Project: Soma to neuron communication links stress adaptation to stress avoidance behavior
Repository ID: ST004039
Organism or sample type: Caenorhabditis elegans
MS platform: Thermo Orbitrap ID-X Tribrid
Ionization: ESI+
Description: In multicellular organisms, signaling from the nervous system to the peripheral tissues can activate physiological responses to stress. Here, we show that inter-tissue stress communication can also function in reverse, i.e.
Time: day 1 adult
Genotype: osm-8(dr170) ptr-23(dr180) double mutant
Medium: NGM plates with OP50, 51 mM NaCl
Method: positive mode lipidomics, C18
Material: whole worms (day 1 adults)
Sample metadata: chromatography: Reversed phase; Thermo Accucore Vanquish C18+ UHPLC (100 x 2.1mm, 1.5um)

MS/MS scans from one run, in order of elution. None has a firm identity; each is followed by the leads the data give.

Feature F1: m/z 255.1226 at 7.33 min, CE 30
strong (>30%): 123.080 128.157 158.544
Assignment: Best ion formula, uncertain: C13H19O5+. Another ion of the same compound would help confirm this. Much of the strong signal is not assigned to this ion. The spectrum may be mixed.

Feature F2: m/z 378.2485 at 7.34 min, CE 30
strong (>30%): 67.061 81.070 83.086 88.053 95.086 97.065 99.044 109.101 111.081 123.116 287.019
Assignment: Best ion formula, uncertain: C18H36NO7+. A better scan would help confirm this. Confidence 0.77. The spectrum may be mixed.
Peak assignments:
  81.070 C6H9+
  83.086 C6H11+
  95.086 C7H11+
  97.065 C6H9O+
  99.044 C5H7O2+
  109.101 C8H13+
  111.081 C7H11O+
  123.116 C9H15+

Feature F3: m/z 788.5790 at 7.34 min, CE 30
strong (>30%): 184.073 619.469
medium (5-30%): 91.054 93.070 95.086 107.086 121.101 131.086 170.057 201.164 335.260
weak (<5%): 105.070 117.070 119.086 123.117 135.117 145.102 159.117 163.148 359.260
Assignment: Best ion formula, uncertain: C43H83NO9P+. A better scan would help confirm this. Confidence 0.71. The spectrum may be mixed.
Peak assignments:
  91.054 C7H7+
  93.070 C7H9+
  95.086 C7H11+
  105.070 C8H9+
  107.086 C8H11+
  117.070 C9H9+
  121.101 C9H13+
  123.117 C9H15+
  131.086 C10H11+
  135.117 C10H15+
  163.148 C12H19+
  170.057 C4H13NO4P+
  184.073 C5H15NO4P+
  201.164 C15H21+
  335.260 C24H33N+•
  619.469 C34H68O7P+

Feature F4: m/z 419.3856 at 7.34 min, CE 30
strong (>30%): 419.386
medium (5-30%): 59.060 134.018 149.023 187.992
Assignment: Composition C26H52NaO2+; not identified further. Another ion of the same compound would help confirm this.

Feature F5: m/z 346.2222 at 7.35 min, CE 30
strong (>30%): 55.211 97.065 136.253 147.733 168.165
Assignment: Best ion formula, uncertain: C17H32NO6+. A better scan would help confirm this. Much of the strong signal is not assigned to this ion.

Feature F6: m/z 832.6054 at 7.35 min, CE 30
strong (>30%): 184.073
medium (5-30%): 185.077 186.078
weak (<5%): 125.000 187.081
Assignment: A weak lead: PS 39:1, C45H86NO10P, [M+H]+. A better scan would help confirm this. Confidence 0.67. The spectrum may be mixed.
Peak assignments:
  184.073 C5H15NO4P+

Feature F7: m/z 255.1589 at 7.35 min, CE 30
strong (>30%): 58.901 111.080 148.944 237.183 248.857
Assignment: Best ion formula, uncertain: C14H23O4+. A better scan would help confirm this. Much of the strong signal is not assigned to this ion. The spectrum may be mixed.

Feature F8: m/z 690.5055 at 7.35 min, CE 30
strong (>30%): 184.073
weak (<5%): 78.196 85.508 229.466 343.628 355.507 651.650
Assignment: Likely the lipid PC 29:1 (C37H72NO8P, [M+H]+). Confidence 0.77.
Peak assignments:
  184.073 C5H15NO4P+

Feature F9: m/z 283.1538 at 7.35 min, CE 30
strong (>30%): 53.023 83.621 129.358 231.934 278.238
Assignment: Best ion formula, uncertain: C15H23O5+. A better scan would help confirm this. Much of the strong signal is not assigned to this ion. The spectrum may be mixed.

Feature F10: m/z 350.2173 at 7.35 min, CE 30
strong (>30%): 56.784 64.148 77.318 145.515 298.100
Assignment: Best ion formula, uncertain: C16H32NO7+. Another ion of the same compound would help confirm this. Much of the strong signal is not assigned to this ion.

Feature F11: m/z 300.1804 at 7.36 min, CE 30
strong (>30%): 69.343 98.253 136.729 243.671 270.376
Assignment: Best ion formula, uncertain: C15H26NO5+. A better scan would help confirm this. Much of the strong signal is not assigned to this ion.

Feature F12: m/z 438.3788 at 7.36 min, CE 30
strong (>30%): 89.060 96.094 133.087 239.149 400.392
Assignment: Best ion formula, uncertain: C23H52NO6+. Confidence 0.79.
Peak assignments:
  239.149 C10H23O6+

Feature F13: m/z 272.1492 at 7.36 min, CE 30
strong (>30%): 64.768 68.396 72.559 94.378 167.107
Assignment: Composition C13H22NO5+; not identified further. A better scan would help confirm this. Much of the strong signal is not assigned to this ion.

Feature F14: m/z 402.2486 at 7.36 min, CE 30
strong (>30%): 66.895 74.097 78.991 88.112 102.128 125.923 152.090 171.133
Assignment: Best ion formula, uncertain: C20H36NO7+. Another ion of the same compound would help confirm this.

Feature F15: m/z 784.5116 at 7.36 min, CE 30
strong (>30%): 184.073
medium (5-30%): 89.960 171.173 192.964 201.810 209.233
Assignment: A weak lead: PC 34:5;O2, C42H74NO10P, [M+H]+. Confidence 0.69.
Peak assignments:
  171.173 C11H23O+
  184.073 C5H15NO4P+

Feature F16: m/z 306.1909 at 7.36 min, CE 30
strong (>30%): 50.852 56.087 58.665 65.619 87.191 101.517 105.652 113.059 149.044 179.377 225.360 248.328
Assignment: Best ion formula, uncertain: C14H28NO6+. A better scan would help confirm this. Much of the strong signal is not assigned to this ion.

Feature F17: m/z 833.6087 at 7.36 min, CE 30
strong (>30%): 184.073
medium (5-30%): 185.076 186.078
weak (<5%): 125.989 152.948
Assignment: A weak lead: PS 39:1, C45H86NO10P, [M+H]+. The selected precursor is its M+1 isotope peak. Confidence 0.67. The spectrum may be mixed.

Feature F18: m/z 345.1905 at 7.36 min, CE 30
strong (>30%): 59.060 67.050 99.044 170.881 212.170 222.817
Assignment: Best ion formula, uncertain: C17H29O7+. Another ion of the same compound would help confirm this. Much of the strong signal is not assigned to this ion.

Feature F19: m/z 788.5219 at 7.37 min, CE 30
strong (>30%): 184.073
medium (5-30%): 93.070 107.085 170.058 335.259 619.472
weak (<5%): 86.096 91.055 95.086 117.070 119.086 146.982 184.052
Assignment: Best ion formula, uncertain: C45H75NO8P+. Confidence 0.89.
Peak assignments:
  86.096 C5H12N+
  93.070 C7H9+
  95.086 C7H11+
  107.085 C8H11+
  170.058 C4H13NO4P+
  184.073 C5H15NO4P+
  335.259 C24H33N+•
  619.472 C41H63O4+

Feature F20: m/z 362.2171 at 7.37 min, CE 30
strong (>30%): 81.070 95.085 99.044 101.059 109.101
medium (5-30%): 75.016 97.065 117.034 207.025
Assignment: Best ion formula, uncertain: C17H32NO7+. Confidence 0.57.
Peak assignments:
  81.070 C6H9+
  95.085 C7H11+
  97.065 C6H9O+
  99.044 C5H7O2+
  101.059 C5H9O2+
  109.101 C8H13+
  117.034 C8H5O+

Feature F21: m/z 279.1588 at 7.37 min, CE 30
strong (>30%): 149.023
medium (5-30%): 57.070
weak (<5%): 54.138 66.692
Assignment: Tentatively Dibutyl phthalate, CCCCOC(=O)c1ccccc1C(=O)OCCCC or a related isomer (C16H22O4, [M+H]+). A better scan would help confirm this. Confidence 0.52.
Candidates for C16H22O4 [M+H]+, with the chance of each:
  0.52 Dibutyl phthalate, CCCCOC(=O)c1ccccc1C(=O)OCCCC
  0.08 Diisobutyl phthalate, CC(C)COC(=O)c1ccccc1C(=O)OCC(C)C
  0.04 Octyl hydrogen phthalate, CCCCCCCCOC(=O)c1ccccc1C(=O)O
  0.36 not listed
Peak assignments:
  57.070 C4H9+
  149.023 C8H5O3+

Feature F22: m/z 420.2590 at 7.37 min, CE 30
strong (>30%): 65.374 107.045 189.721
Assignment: Best ion formula, uncertain: C20H38NO8+. A better scan would help confirm this.
